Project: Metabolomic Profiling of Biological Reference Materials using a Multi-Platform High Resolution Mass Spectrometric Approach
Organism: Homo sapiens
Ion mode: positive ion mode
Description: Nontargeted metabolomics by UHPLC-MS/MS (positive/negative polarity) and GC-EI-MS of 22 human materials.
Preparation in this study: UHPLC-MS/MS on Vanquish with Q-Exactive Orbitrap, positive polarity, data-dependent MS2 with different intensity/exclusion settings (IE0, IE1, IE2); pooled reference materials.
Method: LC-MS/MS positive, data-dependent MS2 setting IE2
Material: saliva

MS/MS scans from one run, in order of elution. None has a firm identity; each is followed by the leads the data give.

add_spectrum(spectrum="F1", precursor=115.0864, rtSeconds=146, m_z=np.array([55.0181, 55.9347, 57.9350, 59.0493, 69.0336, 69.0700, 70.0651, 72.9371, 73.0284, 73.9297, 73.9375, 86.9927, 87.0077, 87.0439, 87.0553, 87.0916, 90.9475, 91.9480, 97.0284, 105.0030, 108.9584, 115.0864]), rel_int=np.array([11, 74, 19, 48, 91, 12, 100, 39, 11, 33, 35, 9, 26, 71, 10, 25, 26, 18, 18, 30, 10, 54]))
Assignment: Mass differences fit CO to 87.0916, C2H4 to 87.0553, CH3NO to 70.0651. By mass alone: 87.0916 C4H11N2+, 87.0553 C3H7N2O+, 70.0651 C4H8N+, 69.0700 C5H9+, 69.0336 C4H5O+, 59.0493 C3H7O+, 55.0181 C3H3O+. Often a marker: 70.0651 (proline immonium); isomers are possible. No confident formula. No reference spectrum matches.

add_spectrum(spectrum="F2", precursor=198.1235, rtSeconds=146, m_z=np.array([70.0652, 84.0443, 84.0807, 91.0537, 101.0707, 115.0865, 129.1025, 153.1022, 174.9682, 198.1258]), rel_int=np.array([62, 16, 7, 2, 18, 100, 4, 5, 2, 13]), annotation=["C4H8N+", "C4H6NO+", "C5H10N+", "", "C4H9N2O+ (loss of C5H7NO)", "C5H11N2O+ (loss of C4H5NO)", "", "C8H13N2O+ (loss of CH3NO)", "", "precursor"])
Assignment: Likely formula C9H15N3O2 ([M+H]+, ion C9H16N3O2+). (p = 0.85).
Structure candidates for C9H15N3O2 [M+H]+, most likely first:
- N-(5-oxopyrrolidin-3-yl)pyrrolidine-2-carboxamide, O=C1CC(NC(=O)C2CCCN2)CN1 0.12
- something else 0.88

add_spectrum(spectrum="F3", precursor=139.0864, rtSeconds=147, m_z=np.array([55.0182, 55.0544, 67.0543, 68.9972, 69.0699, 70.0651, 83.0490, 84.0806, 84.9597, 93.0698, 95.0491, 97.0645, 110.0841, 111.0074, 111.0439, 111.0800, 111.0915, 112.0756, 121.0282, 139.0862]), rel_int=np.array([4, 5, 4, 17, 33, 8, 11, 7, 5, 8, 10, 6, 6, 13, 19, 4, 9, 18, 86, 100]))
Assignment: Ion formula probably C7H11N2O+.
